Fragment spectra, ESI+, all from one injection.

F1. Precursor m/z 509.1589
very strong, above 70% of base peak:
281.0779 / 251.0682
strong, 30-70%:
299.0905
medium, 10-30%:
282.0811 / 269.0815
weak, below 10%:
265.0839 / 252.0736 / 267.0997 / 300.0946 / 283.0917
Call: Best ion formula, uncertain: C29H26NaO7+. This scan alone may not settle the call. Retention 5.0 min.
Fragment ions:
m/z 251.0682 C14H12NaO3+
m/z 265.0839 C15H14NaO3+
m/z 269.0815 C16H13O4+
m/z 281.0779 C15H14NaO4+
m/z 299.0905 C17H15O5+

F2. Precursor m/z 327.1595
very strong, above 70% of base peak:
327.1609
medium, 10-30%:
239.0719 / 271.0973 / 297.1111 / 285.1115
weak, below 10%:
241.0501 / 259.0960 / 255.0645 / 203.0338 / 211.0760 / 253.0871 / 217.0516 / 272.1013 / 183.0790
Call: Losses from the precursor: C3H6 to 285.1115, C4H8 to 271.0973, C5H8 to 259.0960. Retention 5.0 min.

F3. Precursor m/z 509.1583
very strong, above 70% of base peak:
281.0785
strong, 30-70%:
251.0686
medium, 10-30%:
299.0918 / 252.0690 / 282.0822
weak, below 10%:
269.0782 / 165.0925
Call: Ion C29H26NaO7+, likely [M+Na]+ of C29H26O7; structure open. This scan alone may not settle the call. Retention 5.0 min.
Fragment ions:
m/z 269.0782 C14H14NaO4+
m/z 281.0785 C15H14NaO4+
m/z 299.0918 C17H15O5+

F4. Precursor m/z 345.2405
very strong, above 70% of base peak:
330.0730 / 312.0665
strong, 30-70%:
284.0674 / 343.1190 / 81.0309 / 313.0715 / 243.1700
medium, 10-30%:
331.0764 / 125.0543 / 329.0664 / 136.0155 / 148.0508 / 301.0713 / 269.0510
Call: Composition C20H34NaO3+; not identified further. This scan alone may not settle the call. Retention 5.0 min.

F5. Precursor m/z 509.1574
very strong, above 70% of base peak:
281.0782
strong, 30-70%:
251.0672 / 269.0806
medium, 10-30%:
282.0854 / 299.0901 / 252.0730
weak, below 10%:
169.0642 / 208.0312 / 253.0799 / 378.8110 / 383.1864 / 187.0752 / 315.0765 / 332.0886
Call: Ion C29H26NaO7+, likely [M+Na]+ of C29H26O7; structure open. This scan alone may not settle the call. Retention 5.0 min.
Fragment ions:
m/z 169.0642 C12H9O+
m/z 187.0752 C12H11O2+
m/z 251.0672 C14H12NaO3+
m/z 269.0806 C16H13O4+
m/z 281.0782 C15H14NaO4+
m/z 282.0854 C15H15NaO4+•
m/z 299.0901 C17H15O5+
m/z 315.0765 C22H12NaO+

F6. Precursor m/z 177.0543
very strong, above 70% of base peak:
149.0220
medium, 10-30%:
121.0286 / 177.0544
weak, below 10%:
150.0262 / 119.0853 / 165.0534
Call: Composition C10H9O3+; not identified further. This scan alone may not settle the call. Retention 5.0 min.

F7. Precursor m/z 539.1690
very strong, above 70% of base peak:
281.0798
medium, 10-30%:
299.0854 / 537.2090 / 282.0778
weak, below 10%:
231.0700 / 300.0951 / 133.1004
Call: Best ion formula, uncertain: C30H28NaO8+. Retention 5.0 min.
Fragment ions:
m/z 133.1004 C10H13+
m/z 281.0798 C17H13O4+

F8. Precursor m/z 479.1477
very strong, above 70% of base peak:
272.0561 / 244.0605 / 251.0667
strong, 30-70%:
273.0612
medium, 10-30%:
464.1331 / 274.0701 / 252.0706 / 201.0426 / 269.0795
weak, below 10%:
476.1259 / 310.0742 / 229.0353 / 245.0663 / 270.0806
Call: Best ion formula, uncertain: C28H24NaO6+. This scan alone may not settle the call. Some main peaks are unassigned, so the spectrum may be mixed. Retention 5.0 min.

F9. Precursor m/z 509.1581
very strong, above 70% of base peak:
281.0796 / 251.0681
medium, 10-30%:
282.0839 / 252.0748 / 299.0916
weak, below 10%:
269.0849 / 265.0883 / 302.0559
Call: Ranked ion formulas (unconfirmed): C23H29N2O9S+ (score 0.12, explains 79%). Retention 5.1 min.

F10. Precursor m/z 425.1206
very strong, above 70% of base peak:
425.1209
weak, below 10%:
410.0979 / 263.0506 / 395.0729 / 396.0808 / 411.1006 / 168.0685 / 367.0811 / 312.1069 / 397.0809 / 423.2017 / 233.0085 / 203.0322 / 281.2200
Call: Ion C21H22NaO8+, likely [M+Na]+ of C21H22O8; structure open. Retention 5.1 min.

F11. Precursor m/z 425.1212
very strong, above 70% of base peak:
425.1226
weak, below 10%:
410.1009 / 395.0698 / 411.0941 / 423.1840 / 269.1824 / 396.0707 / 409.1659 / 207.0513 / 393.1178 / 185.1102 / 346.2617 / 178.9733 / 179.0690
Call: Best ion formula, uncertain: C21H22NaO8+. Retention 5.1 min.

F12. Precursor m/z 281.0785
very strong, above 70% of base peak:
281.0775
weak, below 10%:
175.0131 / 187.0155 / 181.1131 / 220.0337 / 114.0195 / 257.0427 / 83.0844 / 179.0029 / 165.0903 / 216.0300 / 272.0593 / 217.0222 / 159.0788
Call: Best ion formula, uncertain: C15H14NaO4+. Retention 5.1 min.

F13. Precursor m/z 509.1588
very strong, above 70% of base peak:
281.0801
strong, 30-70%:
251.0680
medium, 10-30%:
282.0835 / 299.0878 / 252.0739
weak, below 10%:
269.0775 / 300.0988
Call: Ranked ion formulas (unconfirmed): C23H29N2O9S+ (score 0.13, explains 88%). Retention 5.1 min.

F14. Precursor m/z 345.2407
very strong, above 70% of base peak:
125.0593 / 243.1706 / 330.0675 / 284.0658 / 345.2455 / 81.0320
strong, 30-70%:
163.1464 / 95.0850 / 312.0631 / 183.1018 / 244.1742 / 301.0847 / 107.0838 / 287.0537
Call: Best ion formula, uncertain: C20H34NaO3+. This scan alone may not settle the call. Retention 5.1 min.

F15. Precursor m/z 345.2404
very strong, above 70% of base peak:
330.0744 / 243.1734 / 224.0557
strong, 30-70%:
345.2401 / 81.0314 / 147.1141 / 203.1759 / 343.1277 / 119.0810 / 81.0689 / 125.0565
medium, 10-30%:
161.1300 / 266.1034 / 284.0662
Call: Best ion formula, uncertain: C20H34NaO3+. This scan alone may not settle the call. Retention 5.1 min.

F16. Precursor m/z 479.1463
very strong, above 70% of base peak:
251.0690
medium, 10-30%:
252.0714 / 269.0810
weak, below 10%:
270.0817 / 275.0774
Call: Composition C28H24NaO6+; not identified further. This scan alone may not settle the call. Retention 5.2 min.
Fragment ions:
m/z 251.0690 C16H11O3+
m/z 269.0810 C16H13O4+

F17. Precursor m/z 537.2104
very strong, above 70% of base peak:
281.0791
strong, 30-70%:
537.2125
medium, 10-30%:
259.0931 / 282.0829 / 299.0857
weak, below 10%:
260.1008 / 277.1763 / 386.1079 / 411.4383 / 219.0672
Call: Best ion formula, uncertain: C28H34NaO9+. This scan alone may not settle the call. Retention 5.2 min.
Fragment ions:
m/z 259.0931 C13H16NaO4+
m/z 277.1763 C15H26NaO3+
m/z 537.2125 C28H34NaO9+ (precursor)

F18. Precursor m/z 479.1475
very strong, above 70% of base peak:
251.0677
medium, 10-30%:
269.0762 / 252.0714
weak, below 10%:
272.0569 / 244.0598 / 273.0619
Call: Composition C28H24NaO6+; not identified further. This scan alone may not settle the call. Retention 5.2 min.
Fragment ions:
m/z 251.0677 C14H12NaO3+

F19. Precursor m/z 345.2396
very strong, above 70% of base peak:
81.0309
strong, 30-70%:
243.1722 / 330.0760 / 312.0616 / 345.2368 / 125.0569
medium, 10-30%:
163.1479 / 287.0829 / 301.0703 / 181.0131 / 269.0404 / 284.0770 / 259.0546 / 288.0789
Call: Best ion formula, uncertain: C20H34NaO3+. This scan alone may not settle the call. Retention 5.2 min.

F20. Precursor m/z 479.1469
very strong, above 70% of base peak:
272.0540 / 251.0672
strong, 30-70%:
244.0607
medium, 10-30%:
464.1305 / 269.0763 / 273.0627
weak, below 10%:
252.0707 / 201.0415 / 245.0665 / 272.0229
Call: Composition C28H24NaO6+; not identified further. This scan alone may not settle the call. Some main peaks are unassigned, so the spectrum may be mixed. Retention 5.2 min.

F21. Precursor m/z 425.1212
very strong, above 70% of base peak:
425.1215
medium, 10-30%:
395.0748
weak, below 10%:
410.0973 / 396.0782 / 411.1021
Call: Likely Nobiletin, COc1ccc(-c2cc(=O)c3c(OC)c(OC)c(OC)c(OC)c3o2)cc1OC (C21H22O8, [M+Na]+). Likely class: Flavonoids. Retention 5.2 min.
Candidates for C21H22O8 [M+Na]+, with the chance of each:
72% Nobiletin, COc1ccc(-c2cc(=O)c3c(OC)c(OC)c(OC)c(OC)c3o2)cc1OC
28% something else
Fragment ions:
m/z 395.0748 C19H16NaO8+ (loss of C2H6)
m/z 410.0973 C20H19NaO8+•
m/z 425.1215 C21H22NaO8+ (precursor)

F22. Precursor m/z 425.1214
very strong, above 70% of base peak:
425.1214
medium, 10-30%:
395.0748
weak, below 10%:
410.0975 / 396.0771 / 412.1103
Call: Likely Nobiletin, COc1ccc(-c2cc(=O)c3c(OC)c(OC)c(OC)c(OC)c3o2)cc1OC (C21H22O8, [M+Na]+). Likely class: Flavonoids. Retention 5.3 min.
Candidates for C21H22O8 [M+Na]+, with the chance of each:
72% Nobiletin, COc1ccc(-c2cc(=O)c3c(OC)c(OC)c(OC)c(OC)c3o2)cc1OC
28% something else
Fragment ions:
m/z 395.0748 C19H16NaO8+ (loss of C2H6)
m/z 410.0975 C20H19NaO8+•
m/z 425.1214 C21H22NaO8+ (precursor)

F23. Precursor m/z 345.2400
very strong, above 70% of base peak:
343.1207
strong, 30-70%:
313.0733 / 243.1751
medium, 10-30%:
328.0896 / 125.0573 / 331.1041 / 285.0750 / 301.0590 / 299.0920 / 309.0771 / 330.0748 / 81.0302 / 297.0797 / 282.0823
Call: Composition C20H34NaO3+; not identified further. This scan alone may not settle the call. Some main peaks are unassigned, so the spectrum may be mixed. Retention 5.4 min.

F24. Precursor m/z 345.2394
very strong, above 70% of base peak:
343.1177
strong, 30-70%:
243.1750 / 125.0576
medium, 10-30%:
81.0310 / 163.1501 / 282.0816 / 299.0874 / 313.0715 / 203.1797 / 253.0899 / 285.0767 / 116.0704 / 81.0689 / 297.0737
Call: Best ion formula, uncertain: C20H34NaO3+. Some main peaks are unassigned, so the spectrum may be mixed. Retention 5.4 min.

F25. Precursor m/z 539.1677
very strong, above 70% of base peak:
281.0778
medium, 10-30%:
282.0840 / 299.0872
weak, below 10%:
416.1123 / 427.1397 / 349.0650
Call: Composition C30H28NaO8+; not identified further. This scan alone may not settle the call. Retention 5.4 min.
Fragment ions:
m/z 281.0778 C15H14NaO4+
m/z 299.0872 C15H16NaO5+
m/z 427.1397 C23H23O8+

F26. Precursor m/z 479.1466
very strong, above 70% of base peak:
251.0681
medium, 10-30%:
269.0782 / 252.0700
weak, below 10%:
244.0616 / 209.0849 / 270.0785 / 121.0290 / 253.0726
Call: Best ion formula, uncertain: C28H24NaO6+. This scan alone may not settle the call. Retention 5.4 min.
Fragment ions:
m/z 121.0290 C7H5O2+
m/z 251.0681 C14H12NaO3+
m/z 269.0782 C14H14NaO4+

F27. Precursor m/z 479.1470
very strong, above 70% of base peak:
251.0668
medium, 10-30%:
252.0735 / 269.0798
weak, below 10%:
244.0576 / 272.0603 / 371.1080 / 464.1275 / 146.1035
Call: Composition C28H24NaO6+; not identified further. This scan alone may not settle the call. Retention 5.4 min.
Fragment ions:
m/z 251.0668 C14H12NaO3+
m/z 269.0798 C16H13O4+

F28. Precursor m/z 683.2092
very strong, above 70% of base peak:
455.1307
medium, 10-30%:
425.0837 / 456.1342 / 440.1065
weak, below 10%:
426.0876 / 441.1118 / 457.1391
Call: Ranked ion formulas (unconfirmed): C33H35N2O14+ (score 0.09, explains 100%). Retention 5.5 min.

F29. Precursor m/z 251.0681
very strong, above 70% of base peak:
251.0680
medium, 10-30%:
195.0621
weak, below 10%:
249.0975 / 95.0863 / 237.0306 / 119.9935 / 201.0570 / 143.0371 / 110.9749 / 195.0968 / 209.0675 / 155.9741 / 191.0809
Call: Composition C14H12NaO3+; not identified further. This ion alone may not settle the call. Retention 5.5 min.

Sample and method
Sample origin: Citrus sinensis
Mass spectrometer: maXis 4G
Preparation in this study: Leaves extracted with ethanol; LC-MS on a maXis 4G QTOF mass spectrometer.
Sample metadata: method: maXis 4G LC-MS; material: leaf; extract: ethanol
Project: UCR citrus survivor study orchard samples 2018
